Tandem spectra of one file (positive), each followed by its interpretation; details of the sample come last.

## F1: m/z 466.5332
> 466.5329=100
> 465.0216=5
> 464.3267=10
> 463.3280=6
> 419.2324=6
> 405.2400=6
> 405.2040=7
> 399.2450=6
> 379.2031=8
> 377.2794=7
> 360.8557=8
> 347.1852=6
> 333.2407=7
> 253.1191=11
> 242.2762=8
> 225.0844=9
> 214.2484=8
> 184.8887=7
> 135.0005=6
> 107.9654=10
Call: Tentative composition C32H68N+. A better scan would help confirm this. tR 9.6 min.

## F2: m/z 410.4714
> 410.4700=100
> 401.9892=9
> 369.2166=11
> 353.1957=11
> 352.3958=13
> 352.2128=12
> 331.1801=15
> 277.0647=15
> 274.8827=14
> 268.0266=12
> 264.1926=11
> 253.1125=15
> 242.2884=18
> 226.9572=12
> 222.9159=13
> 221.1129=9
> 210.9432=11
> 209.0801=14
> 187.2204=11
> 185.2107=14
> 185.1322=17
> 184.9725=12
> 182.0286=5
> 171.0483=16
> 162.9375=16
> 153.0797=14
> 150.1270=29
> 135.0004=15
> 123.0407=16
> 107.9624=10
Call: Tentative composition C28H60N+. A better scan would help confirm this. Some main peaks are unassigned, so the spectrum may be mixed. tR 8.7 min.

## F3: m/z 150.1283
> 150.1278=31 C10H16N+ precursor
> 148.1145=5
> 137.1638=5
> 137.1242=5
> 136.1080=18
> 135.1051=100
> 134.0959=48 C9H12N+ (CH4 lost)
> 132.0131=8
> 122.0161=6
> 121.0857=6
> 120.0800=17 C8H10N+ (C2H6 lost)
> 118.0644=9
> 109.0826=5
> 103.0551=7
> 100.0229=6
Call: Composition C10H16N+; not identified further. Class: Pyridines and derivatives. A better scan would help confirm this. (p = 0.98). tR 1.0 min.

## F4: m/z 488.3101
> 488.3069=7 C23H48NNaO6P+ precursor
> 479.2467=5
> 447.2675=6
> 446.2719=24
> 445.2678=100 C21H43NaO6P+ (C2H5N lost)
> 440.2296=4
> 427.2612=8 C21H41NaO5P+ (C2H7NO lost)
> 401.1741=4
> 392.2652=4
> 365.2978=13
> 298.9224=4
> 245.0970=4
> 234.9140=4
> 197.0150=5
> 195.0029=19
> 191.0000=5
> 176.9931=68
> 172.9564=5
> 145.9995=8
> 120.9634=6
Call: A weak lead: LPE O-18:1, C23H48NO6P, [M+Na]+. (p = 0.68). tR 6.9 min.

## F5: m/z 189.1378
> 174.1344=16
> 160.1501=5
> 158.0940=14
> 149.1212=34
> 148.1196=13
> 147.1040=16
> 146.0992=9
> 145.0835=13
> 135.1230=12
> 135.0998=15
> 134.0957=100 C9H12N+ (C3H5N lost)
> 133.0765=9 C8H9N2+ (C4H8 lost)
> 132.0659=15
> 122.0932=12
> 118.0627=16
Call: Composition C12H17N2+; not identified further. A better scan would help confirm this. (p = 0.93). tR 9.4 min.

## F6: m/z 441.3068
> 439.2219=11
> 401.3505=9
> 392.2210=8
> 385.1274=9
> 357.1860=9
> 357.1183=7
> 354.9103=8
> 354.2021=9 C17H28N3O5+ (C5H13N lost)
> 351.2233=7
> 325.1268=9
> 318.9662=10
> 315.0508=9
> 308.2247=11
> 307.1460=8
> 306.8008=8
> 306.2050=11
> 297.9007=9
> 281.1405=9 C15H21O5+
> 278.8560=9
> 265.1150=8
> 237.0848=7 C11H13N2O4+
> 230.1491=8 C10H20N3O3+
> 229.1557=40 C11H21N2O3+
> 214.1707=12
> 213.1591=73 C11H21N2O2+
> 209.1172=8 C12H17O3+
> 199.1886=7
> 195.1114=9 C10H15N2O2+
> 185.1653=100 C10H21N2O+
> 181.0576=8
> 175.0957=10
> 164.0774=9
> 147.1135=8 C6H15N2O2+
> 139.0349=8 C2H7N2O5+
> 120.0827=9
> 116.0703=49 C5H10NO2+
Call: C22H41N4O5+; most likely C22H40N4O5 as [M+H]+. No structure assigned. A better scan would help confirm this. (p = 0.87). tR 3.5 min.

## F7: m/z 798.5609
> 798.5692=37 C44H81NO9P+ precursor
> 780.5763=11
> 780.5430=7
> 734.6091=8
> 611.5406=7 C41H71O3+
> 558.1136=6
> 555.1743=7
> 529.8667=7
> 525.8339=7
> 482.3582=7 C24H53NO6P+
> 472.3325=8
> 449.2400=7
> 410.7710=7
> 407.3055=7
> 389.9467=7
> 375.2717=11
> 359.2527=7
> 358.2553=7
> 349.8748=6
> 334.2483=7 C17H37NO3P+
> 305.0885=7
> 285.2232=8 C20H29O+
> 265.2481=8
> 258.9206=7
> 231.1982=9
> 228.9583=7
> 227.9566=7
> 209.0685=8
> 186.0730=7
> 185.0750=20
> 184.0735=100
> 171.1134=7
> 159.1266=7
> 158.9735=13
> 119.0904=7
> 85.0029=7
Call: Likely the lipid PC 36:4;O (C44H80NO9P, [M+H]+). (p = 0.75). tR 8.6 min.

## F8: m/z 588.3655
> 588.3702=28 C30H55NO8P+ precursor
> 586.3369=15
> 545.3333=13
> 504.2773=26 C24H43NO8P+ (C6H12 lost)
> 460.9358=12
> 446.1952=11 C20H33NO8P+
> 432.9141=17
> 421.8682=14
> 406.3098=12
> 405.2983=19 C25H41O4+
> 400.2914=12
> 388.2968=20
> 387.2887=27 C25H39O3+
> 343.1877=13 C14H32O7P+
> 331.2640=23 C22H35O2+
> 321.1061=12
> 295.2345=11
> 295.2003=12 C14H32O4P+
> 287.0814=15 C16H16O3P+
> 247.1793=11
> 237.1181=12
> 235.2097=12
> 214.1665=12
> 211.1338=11 C12H19O3+
> 204.1824=12
> 187.1250=14
> 185.0733=11
> 184.0739=100
> 169.0861=16 C9H13O3+
> 149.1264=14
> 147.1136=12
> 133.1039=12
> 133.0626=12
> 109.1014=11 C8H13+
> 104.1061=51 C5H14NO+
> 95.0817=13
Call: A weak lead: PC 22:3, C30H54NO8P, [M+H]+. A better scan would help confirm this. (p = 0.67). tR 5.6 min.

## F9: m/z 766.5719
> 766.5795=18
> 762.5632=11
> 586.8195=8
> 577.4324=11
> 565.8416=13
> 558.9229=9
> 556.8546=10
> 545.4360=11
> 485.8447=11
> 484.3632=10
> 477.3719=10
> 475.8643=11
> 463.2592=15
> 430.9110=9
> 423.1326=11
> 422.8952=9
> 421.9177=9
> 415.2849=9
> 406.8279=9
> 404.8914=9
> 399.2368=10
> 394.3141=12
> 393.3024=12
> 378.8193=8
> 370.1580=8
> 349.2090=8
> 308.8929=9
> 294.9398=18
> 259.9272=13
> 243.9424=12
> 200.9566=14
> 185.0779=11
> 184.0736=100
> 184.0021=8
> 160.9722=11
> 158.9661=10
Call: Tentative composition C44H81NO7P+. tR 9.6 min.

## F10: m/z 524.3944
> 524.3914=77 C30H54NO6+ precursor
> 522.3260=11
> 515.1915=10
> 507.3713=9 C30H51O6+ (NH3 lost)
> 507.3414=11
> 506.3831=32 C30H52NO5+ (H2O lost)
> 466.3141=14 C26H44NO6+ (C4H10 lost)
> 423.3373=10
> 419.3177=11 C26H43O4+
> 409.1795=12
> 375.4261=12
> 371.1465=10
> 365.1097=13
> 351.0373=10
> 337.2305=11
> 332.1878=10
> 323.1316=11
> 315.0725=12
> 311.1601=10
> 307.1500=12
> 295.1528=10 C16H23O5+
> 294.1348=9
> 290.0939=9
> 286.1282=11 C13H20NO6+
> 283.1098=9
> 277.1874=12
> 243.2094=9 C18H27+
> 239.0744=10
> 238.9452=9
> 237.1622=14 C18H21+
> 237.0724=10
> 236.1498=100 C10H22NO5+
> 235.0634=10
> 200.9310=11
> 191.0797=12
> 135.1138=13
Call: Tentative composition C30H54NO6+. (p = 0.63). tR 6.6 min.

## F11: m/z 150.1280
> 150.1241=9
> 148.1122=9
> 136.1072=12
> 135.1039=100
> 134.9379=7
> 134.0977=42 C9H12N+ (CH4 lost)
> 133.0856=7
> 121.0859=10
> 120.0798=13 C8H10N+ (C2H6 lost)
> 118.0675=6
> 115.0530=7
> 107.0717=6
> 96.0799=9 C6H10N+ (C4H6 lost)
> 95.0701=7
Call: Composition C10H16N+; not identified further. Class: Pyridines and derivatives. A better scan would help confirm this. (p = 0.95). tR 2.2 min.

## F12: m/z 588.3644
> 585.3259=6
> 551.2426=6
> 542.7899=6
> 493.0918=6
> 472.1423=6
> 444.1296=7
> 419.1343=7
> 405.3104=8
> 397.0923=7
> 394.8588=6
> 387.8118=7
> 375.1754=6
> 373.3812=5 C27H49+
> 351.1789=7
> 346.9625=6
> 318.0503=7
> 316.9545=7
> 299.0633=6
> 291.0064=7
> 284.0884=6
> 212.1009=7
> 201.1115=7 C10H17O4+
> 199.1183=6
> 191.1099=6
> 186.0839=8
> 185.0761=13
> 184.1128=6 C13H14N+
> 184.0738=100
> 157.0872=7 C8H13O3+
> 153.0847=7
> 139.0703=6
> 136.0732=5
> 134.9958=9
> 132.1094=9
> 109.0599=7
> 104.1106=6
Call: A weak lead: PC 22:3, C30H54NO8P, [M+H]+. (p = 0.58). tR 5.1 min.

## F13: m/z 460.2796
> 421.2204=5
> 418.2396=22
> 417.2362=100 C19H39NaO6P+ (C2H5N lost)
> 399.2301=9 C19H37NaO5P+ (C2H7NO lost)
> 338.2834=5 C17H41NO3P+
> 337.2728=6 C19H38NaO3+
> 267.2867=5
> 266.2855=9 C18H36N+
> 210.9642=5
> 195.0032=9
> 177.9979=6
> 176.9931=57
> 147.0043=4
> 145.9983=7
> 120.9669=18 C2H2O4P+
Call: A weak lead: LPE O-16:1, C21H44NO6P, [M+Na]+. (p = 0.60). tR 6.4 min.

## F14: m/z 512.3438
> 496.1940=15
> 423.2386=14
> 415.4628=15
> 397.8339=15
> 383.1033=14
> 375.9039=12
> 360.8589=14
> 352.9523=16
> 301.1419=14 C13H21N2O6+
> 293.1011=14
> 284.1982=46 C14H26N3O3+
> 282.1359=12 C14H20NO5+
> 267.1591=16
> 266.1800=12 C9H24N5O4+
> 239.1801=22 C18H23+
> 229.1550=15 C11H21N2O3+
> 227.1729=13 C12H23N2O2+
> 222.0963=13
> 218.1486=16 C9H20N3O3+
> 213.1541=24
> 199.2333=15
> 199.1769=21
> 196.1386=15 C5H18N5O3+
> 195.1948=12
> 172.1203=13 C6H14N5O+
> 171.1127=100 C8H15N2O2+
> 163.1127=14 C11H15O+
> 143.1159=39
> 142.9077=14
> 142.0834=12
> 132.1024=12 C6H14NO2+
> 123.0781=12 C3H11N2O3+
> 117.0619=12
> 116.0709=26 C5H10NO2+
> 107.9631=14
> 102.0595=12
Call: Tentative composition C25H46N5O6+. (p = 0.58). tR 3.6 min.

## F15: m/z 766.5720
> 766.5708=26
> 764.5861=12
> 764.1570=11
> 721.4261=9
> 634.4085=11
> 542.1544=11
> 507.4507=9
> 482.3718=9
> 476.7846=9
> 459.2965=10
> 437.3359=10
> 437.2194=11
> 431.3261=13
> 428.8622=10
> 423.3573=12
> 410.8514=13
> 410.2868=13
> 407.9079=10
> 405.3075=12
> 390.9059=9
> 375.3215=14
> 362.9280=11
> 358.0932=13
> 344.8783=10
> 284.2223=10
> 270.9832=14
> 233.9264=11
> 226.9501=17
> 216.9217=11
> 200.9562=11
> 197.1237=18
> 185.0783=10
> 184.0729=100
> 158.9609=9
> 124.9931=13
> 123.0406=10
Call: Tentative composition C44H81NO7P+. tR 8.5 min.

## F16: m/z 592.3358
> 590.3010=12
> 560.7914=12
> 558.1036=14
> 534.2627=21
> 533.2620=75 C27H43NaO7P+ (C3H9N lost)
> 532.2389=16
> 531.2466=13
> 487.3058=13
> 430.2231=12
> 425.8382=12
> 409.2687=17
> 407.2448=12
> 405.2889=19
> 399.1726=14
> 389.3137=11
> 388.2905=39
> 387.2874=68
> 337.1642=12
> 333.2110=14
> 299.8998=14
> 291.1579=14
> 275.0408=14
> 263.1969=11 C15H28NaO2+
> 251.1846=15
> 240.0567=13
> 209.0798=12
> 207.9982=14
> 206.0578=16
> 184.0855=11
> 179.1774=12
> 176.1533=11
> 147.0122=12
> 146.9811=100 C2H5NaO4P+
> 146.8819=19
> 141.0935=12
> 106.0526=14
Call: Likely the lipid LPC 22:5 (C30H52NO7P, [M+Na]+). A better scan would help confirm this. (p = 0.74). tR 6.2 min.

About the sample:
Sample origin: Acropora yongei
Mass spectrometer: maXis
Run details: method: C18 UPLC, positive ESI, maXis Q-TOF; material: coral tissue extract; extract: 70% methanol
Dataset: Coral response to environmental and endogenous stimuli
Tags: coral, bleaching, growth, ontogeny
Repository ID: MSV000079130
